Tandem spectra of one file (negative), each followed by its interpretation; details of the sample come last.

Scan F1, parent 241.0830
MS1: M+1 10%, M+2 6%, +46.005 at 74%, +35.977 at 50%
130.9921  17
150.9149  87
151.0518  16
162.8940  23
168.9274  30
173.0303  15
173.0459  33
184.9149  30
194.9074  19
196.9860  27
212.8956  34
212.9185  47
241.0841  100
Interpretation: Likely inorganic or metal-containing ion. This scan alone may not settle the call. Estimated probability 0.78. Observed at 254 s. Energy setting: 40.

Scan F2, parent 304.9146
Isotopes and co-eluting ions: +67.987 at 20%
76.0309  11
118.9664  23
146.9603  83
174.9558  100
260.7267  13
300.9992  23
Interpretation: Likely inorganic or metal-containing ion. Estimated probability 0.80. Observed at 254 s. Energy setting: 40.

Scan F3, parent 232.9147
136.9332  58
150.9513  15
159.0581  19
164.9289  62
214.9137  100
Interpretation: Likely inorganic or metal-containing ion. Estimated probability 0.65. The spectrum may be mixed. Observed at 254 s. Energy setting: 40.

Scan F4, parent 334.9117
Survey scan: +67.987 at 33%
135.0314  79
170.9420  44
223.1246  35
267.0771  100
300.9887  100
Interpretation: Likely inorganic or metal-containing ion. This scan alone may not settle the call. Estimated probability 0.78. Observed at 255 s. Energy setting: 40.

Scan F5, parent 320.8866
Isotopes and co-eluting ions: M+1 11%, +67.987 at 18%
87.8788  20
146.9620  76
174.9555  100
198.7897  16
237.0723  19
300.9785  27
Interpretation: Likely inorganic or metal-containing ion. Estimated probability 0.80. Observed at 255 s. Energy setting: 40.

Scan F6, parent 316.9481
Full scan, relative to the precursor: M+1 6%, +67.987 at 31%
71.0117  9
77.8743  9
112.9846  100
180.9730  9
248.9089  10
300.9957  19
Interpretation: Likely inorganic or metal-containing ion. Estimated probability 0.80. Observed at 255 s. Energy setting: 40.

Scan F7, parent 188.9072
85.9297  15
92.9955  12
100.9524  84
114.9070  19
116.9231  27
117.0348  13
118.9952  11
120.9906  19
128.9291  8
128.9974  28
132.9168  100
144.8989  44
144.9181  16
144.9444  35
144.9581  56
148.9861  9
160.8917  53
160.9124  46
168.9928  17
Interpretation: Likely inorganic or metal-containing ion. Estimated probability 0.80. The spectrum may be mixed. Observed at 256 s. Energy setting: 40.

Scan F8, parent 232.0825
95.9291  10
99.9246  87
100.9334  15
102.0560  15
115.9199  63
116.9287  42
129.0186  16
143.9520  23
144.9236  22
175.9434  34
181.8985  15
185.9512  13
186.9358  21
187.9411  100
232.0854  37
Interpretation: Likely inorganic or metal-containing ion. Estimated probability 0.80. The spectrum may be mixed. Observed at 256 s. Energy setting: 40.

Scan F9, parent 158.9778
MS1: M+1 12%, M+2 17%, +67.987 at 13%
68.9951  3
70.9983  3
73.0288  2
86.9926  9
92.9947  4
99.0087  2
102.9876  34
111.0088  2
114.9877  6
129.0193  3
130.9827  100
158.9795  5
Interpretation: Reads as magnesium adduct ion (MgC3H3O6-). Estimated probability 0.86. Observed at 256 s. Energy setting: 40.

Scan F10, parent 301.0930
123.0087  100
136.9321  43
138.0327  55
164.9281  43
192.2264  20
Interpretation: Best ion formula, uncertain: C13H17O8-. The spectrum may be mixed. Observed at 257 s. Energy setting: 40.

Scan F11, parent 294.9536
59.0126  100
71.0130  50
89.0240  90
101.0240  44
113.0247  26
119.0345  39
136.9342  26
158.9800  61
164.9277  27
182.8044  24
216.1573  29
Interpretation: Unassigned. The spectrum may be mixed. Observed at 257 s. Energy setting: 40.

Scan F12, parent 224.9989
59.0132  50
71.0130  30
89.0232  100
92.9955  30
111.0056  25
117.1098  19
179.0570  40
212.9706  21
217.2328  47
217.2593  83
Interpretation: Unknown. The spectrum may be mixed. Observed at 257 s. Energy setting: 40.

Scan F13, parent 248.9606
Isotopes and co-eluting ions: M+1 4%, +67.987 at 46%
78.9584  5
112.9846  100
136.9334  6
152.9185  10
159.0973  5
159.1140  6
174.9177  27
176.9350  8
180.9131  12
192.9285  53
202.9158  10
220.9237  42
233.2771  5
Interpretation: Likely inorganic or metal-containing ion. Estimated probability 0.80. Observed at 257 s. Energy setting: 40.

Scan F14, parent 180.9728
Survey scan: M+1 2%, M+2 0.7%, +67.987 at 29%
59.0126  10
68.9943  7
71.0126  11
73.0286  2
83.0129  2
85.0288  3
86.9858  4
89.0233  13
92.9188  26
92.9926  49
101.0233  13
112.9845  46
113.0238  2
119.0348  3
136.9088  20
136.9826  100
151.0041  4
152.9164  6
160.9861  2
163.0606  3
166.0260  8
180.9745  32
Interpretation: Likely inorganic or metal-containing ion. Estimated probability 0.80. Observed at 258 s. Energy setting: 40.

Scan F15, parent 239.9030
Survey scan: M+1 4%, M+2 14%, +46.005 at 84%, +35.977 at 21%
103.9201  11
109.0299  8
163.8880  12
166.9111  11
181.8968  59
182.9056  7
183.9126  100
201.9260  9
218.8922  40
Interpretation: Likely inorganic or metal-containing ion. Estimated probability 0.80. Observed at 258 s. Energy setting: 40.

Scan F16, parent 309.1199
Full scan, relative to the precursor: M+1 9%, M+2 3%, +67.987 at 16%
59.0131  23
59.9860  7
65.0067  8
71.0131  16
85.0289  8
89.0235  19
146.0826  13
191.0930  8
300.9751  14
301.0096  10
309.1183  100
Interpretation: Best ion formula, uncertain: C12H21O9-. Estimated probability 0.58. Observed at 259 s. Energy setting: 40.
Annotated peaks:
  59.0131 C2H3O2-
  71.0131 C3H3O2-
  85.0289 C4H5O2-
  89.0235 C3H5O3-
  309.1183 precursor
Ranked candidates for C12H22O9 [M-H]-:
  CC1CC(O)C(O)C(OC2(CO)OC(CO)C(O)C2O)O1 (11%)
  CC1OC(OC2C(O)C(O)OC(CO)C2O)C(O)CC1O (5%)
  CC1OCC(OC2OC(CO)C(O)C(O)C2O)C(O)C1O (5%)
  OCC1OC(CC2OC(CO)C(O)C(O)C2O)C(O)C1O (4%)
  CC1OC(O)CC(O)C1OC1OC(CO)C(O)C(O)C1O (4%)
  something else (71%)

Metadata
Sample origin: Triticum aestivum
MS platform: Thermo Q Exactive HF-X Orbitrap
Material: grain
Method: negative polarity, C18
Extract: 80% methanol
Strain: Zhoumai 22
Run details: sample source: wheat grains; cultivar: ZM22
Dataset: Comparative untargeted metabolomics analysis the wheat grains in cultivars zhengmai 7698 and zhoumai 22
